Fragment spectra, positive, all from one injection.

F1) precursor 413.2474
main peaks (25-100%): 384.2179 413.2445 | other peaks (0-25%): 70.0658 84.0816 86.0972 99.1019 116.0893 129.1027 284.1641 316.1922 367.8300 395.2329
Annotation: By mass alone: 86.0972 C5H12N+, 84.0816 C5H10N+, 70.0658 C4H8N+. It comes off at 16.3 min.

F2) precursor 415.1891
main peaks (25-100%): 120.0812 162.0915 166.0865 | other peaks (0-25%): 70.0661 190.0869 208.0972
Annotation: By mass alone: 70.0661 C4H8N+. It comes off at 16.0 min.

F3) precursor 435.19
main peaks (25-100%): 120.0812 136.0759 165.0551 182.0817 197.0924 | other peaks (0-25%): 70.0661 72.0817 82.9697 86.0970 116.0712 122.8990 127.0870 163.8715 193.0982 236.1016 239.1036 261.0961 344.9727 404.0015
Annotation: By mass alone: 116.0712 C5H10NO2+, 86.0970 C5H12N+, 72.0817 C4H10N+, 70.0661 C4H8N+. It comes off at 16.3 min.

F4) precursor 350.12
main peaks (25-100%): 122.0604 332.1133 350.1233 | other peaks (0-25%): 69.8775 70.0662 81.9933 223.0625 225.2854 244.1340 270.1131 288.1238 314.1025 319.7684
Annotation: By mass alone: 70.0662 C4H8N+. It comes off at 15.8 min.

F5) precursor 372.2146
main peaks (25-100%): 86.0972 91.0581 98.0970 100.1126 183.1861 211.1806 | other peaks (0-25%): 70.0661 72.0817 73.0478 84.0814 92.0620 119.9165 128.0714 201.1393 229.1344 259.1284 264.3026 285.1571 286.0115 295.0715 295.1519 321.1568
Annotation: By mass alone: 100.1126 C6H14N+, 98.0970 C6H12N+, 86.0972 C5H12N+, 84.0814 C5H10N+, 72.0817 C4H10N+, 70.0661 C4H8N+. Possible markers: 86.0972 (leucine or isoleucine immonium). It comes off at 16.2 min.

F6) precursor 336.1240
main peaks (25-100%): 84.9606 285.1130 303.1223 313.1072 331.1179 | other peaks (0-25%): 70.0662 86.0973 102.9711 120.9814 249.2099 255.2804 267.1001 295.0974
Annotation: Probably not a sample metabolite as such: calcium adduct ion, CaC14H22N3O4+. Confidence 0.66. It comes off at 16.1 min.

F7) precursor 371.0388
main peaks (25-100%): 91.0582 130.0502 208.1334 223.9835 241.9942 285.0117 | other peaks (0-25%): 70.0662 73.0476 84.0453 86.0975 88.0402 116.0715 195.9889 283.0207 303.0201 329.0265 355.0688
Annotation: By mass alone: 88.0402 C3H6NO2+, 84.0453 C4H6NO+, 70.0662 C4H8N+. Possible markers: 84.0453 (glutamate or glutamine fragment). It comes off at 15.9 min.

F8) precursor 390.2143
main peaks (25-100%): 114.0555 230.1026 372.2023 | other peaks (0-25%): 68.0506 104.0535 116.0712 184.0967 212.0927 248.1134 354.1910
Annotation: By mass alone: 116.0712 C5H10NO2+, 68.0506 C4H6N+. It comes off at 15.9 min.

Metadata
Species: Streptomyces coelicolor
Instrument: Diones UltiMate 3000
Preparation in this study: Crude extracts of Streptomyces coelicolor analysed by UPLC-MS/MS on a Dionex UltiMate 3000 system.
Data set: Streptomyces data August 2019
Keywords: Streptomyces
Repository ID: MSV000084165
